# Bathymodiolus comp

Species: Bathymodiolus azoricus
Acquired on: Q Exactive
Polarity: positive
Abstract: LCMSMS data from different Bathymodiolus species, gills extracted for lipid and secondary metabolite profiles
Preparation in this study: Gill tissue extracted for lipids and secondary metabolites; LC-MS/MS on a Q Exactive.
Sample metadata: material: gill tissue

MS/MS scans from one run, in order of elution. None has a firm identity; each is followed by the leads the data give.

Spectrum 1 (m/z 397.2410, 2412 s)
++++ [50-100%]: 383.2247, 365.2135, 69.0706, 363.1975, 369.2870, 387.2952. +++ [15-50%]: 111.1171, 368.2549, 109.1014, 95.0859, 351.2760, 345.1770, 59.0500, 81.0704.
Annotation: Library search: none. Formula: undetermined. Low-mass fragments fit 111.1171 C8H15+, 109.1014 C8H13+, 95.0859 C7H11+, 81.0704 C6H9+, 69.0706 C5H9+, 59.0500 C3H7O+.

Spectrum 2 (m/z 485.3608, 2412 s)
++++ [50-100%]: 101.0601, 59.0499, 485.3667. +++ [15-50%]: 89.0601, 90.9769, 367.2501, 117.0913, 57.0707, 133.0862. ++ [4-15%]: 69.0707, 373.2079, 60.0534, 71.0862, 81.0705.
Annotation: Ion formula probably C24H51O9+. The selected precursor is its M+2 isotope peak. (p = 0.59)

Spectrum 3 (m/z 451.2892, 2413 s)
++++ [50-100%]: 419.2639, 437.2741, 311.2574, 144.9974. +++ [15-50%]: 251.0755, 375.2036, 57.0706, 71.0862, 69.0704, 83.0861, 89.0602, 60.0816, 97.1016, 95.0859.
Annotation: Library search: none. Formula: undetermined. Precursor loses CH4O to 419.2639. Low-mass fragments fit 97.1016 C7H13+, 95.0859 C7H11+, 89.0602 C4H9O2+, 83.0861 C6H11+, 71.0862 C5H11+, 69.0704 C5H9+, 60.0816 C3H10N+, 57.0706 C4H9+.

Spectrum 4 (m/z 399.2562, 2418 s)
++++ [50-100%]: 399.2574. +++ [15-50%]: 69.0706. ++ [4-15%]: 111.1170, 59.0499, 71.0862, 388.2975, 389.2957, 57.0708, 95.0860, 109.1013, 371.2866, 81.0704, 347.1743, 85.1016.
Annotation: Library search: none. Formula candidates: C22H39O4S+ (score 0.49, explains 63%). Low-mass fragments fit 111.1170 C8H15+, 109.1013 C8H13+, 95.0860 C7H11+, 85.1016 C6H13+, 81.0704 C6H9+, 71.0862 C5H11+, 69.0706 C5H9+, 59.0499 C3H7O+.

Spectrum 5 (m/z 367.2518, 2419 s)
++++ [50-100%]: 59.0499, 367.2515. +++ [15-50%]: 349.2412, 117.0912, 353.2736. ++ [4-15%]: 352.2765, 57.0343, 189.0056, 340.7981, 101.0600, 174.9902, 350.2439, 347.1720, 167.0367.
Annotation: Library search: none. Formula candidates: C18H39O5S+ (score 0.10, explains 49%). Precursor loses H2O to 349.2412. Low-mass fragments fit 117.0912 C6H13O2+, 101.0600 C5H9O2+, 59.0499 C3H7O+, 57.0343 C3H5O+.

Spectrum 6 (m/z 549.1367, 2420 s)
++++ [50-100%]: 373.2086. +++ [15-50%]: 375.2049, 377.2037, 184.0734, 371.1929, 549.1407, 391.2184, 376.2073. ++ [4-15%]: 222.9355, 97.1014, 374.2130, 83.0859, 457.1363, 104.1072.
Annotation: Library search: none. Formula: undetermined. Low-mass fragments fit 104.1072 C5H14NO+, 97.1014 C7H13+, 83.0859 C6H11+.

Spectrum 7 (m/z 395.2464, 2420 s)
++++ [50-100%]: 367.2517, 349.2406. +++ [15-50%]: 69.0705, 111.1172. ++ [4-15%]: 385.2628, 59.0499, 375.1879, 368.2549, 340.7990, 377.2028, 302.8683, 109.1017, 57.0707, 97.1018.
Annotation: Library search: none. Formula candidates: C19H39O6S+ (score 0.67, explains 65%). If right, neutral C19H38O6S, [M+H]+. Under C19H39O6S+: fragments: 367.2517 C18H39O5S+, 349.2406 C18H37O4S+, 111.1172 C8H15+, 109.1017 C8H13+, 97.1018 C7H13+, 69.0705 C5H9+, 59.0499 C3H7O+, 57.0707 C4H9+. Precursor loses CO to 367.2517.

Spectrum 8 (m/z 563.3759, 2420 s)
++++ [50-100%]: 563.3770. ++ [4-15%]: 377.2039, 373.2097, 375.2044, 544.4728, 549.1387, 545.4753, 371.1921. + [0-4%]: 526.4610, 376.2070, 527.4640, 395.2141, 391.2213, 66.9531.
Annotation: The ion is C27H56NaO10+. This ion alone may not settle the call.

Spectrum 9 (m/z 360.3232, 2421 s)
++++ [50-100%]: 360.3236 [precursor]. +++ [15-50%]: 121.1014 [C9H13+], 95.0858 [C7H11+], 81.0704 [C6H9+], 135.1167 [C10H15+], 334.8048, 67.0548 [C5H7+], 69.0706 [C5H9+], 109.1016 [C8H13+], 57.0707 [C4H9+], 329.1939, 90.9773, 300.2538, 93.0703 [C7H9+].
Annotation: Tentatively the lipid FA 22:1 amide (C22H43NO, [M+Na]+). This ion alone may not settle the call. (p = 0.91)

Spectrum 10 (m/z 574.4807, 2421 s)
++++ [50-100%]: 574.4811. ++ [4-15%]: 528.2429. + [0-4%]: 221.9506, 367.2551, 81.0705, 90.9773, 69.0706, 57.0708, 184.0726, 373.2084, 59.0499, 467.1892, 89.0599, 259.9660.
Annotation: The ion is C34H65NNaO4+. This ion alone may not settle the call.

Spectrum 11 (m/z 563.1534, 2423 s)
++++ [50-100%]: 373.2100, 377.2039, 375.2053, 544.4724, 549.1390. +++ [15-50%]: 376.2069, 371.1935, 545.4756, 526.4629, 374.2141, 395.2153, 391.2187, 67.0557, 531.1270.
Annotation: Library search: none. Formula: undetermined.

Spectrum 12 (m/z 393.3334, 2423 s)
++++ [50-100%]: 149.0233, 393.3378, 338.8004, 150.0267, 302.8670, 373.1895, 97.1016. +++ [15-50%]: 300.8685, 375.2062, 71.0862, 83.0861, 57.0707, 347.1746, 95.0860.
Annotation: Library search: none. Formula: undetermined. Low-mass fragments fit 97.1016 C7H13+, 95.0860 C7H11+, 83.0861 C6H11+, 71.0862 C5H11+, 57.0707 C4H9+.

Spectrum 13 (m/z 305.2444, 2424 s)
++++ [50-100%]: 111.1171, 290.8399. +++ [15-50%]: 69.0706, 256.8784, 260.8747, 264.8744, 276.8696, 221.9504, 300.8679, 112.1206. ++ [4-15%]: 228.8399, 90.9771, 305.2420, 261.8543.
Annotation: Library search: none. Formula: undetermined. Low-mass fragments fit 111.1171 C8H15+, 69.0706 C5H9+.

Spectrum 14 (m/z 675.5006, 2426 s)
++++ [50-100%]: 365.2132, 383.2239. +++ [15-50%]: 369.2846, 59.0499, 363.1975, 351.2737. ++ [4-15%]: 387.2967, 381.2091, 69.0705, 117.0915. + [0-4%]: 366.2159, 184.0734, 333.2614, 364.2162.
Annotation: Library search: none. Formula: undetermined. Low-mass fragments fit 69.0705 C5H9+, 59.0499 C3H7O+.

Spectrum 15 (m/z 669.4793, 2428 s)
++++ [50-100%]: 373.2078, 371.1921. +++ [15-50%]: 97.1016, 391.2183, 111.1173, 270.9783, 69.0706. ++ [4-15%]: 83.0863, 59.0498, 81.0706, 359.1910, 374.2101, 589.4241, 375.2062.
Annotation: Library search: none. Formula: undetermined. Low-mass fragments fit 111.1173 C8H15+, 97.1016 C7H13+, 83.0863 C6H11+, 81.0706 C6H9+, 69.0706 C5H9+, 59.0498 C3H7O+.
